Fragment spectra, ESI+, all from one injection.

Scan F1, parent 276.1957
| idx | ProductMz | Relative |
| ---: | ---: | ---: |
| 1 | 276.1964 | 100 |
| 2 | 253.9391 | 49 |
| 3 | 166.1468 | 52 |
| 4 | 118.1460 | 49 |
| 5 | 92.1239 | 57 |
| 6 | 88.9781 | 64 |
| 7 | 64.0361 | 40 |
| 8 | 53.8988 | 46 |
Tentative composition C17H26NO2+. Much of the strong signal is not assigned to this ion. Eluted at 1778 s. Collision energy 23.

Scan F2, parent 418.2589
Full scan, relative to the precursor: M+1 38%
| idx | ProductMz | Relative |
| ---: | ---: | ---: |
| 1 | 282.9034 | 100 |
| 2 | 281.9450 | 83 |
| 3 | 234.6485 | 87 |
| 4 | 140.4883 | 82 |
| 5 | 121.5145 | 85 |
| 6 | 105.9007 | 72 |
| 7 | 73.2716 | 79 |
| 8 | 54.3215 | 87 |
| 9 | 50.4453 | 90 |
Tentative composition C24H36NO5+. Much of the strong signal is not assigned to this ion. Eluted at 1752 s. Collision energy 23.

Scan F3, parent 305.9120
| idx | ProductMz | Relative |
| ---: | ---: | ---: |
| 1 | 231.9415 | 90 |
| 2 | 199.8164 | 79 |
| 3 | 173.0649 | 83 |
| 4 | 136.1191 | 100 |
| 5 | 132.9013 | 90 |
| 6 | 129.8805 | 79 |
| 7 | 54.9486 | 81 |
Likely inorganic or metal-containing ion. Eluted at 1765 s. Collision energy 23.

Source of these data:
Organism: Homo sapiens
Mass spectrometer: Thermo Orbitrap Exploris 240
Time: 24 hours post infection
Strain: HFF-hTERT fibroblasts
Material: cultured fibroblast cells
Treatment: HCMV infection (TB40/E-GFP)
This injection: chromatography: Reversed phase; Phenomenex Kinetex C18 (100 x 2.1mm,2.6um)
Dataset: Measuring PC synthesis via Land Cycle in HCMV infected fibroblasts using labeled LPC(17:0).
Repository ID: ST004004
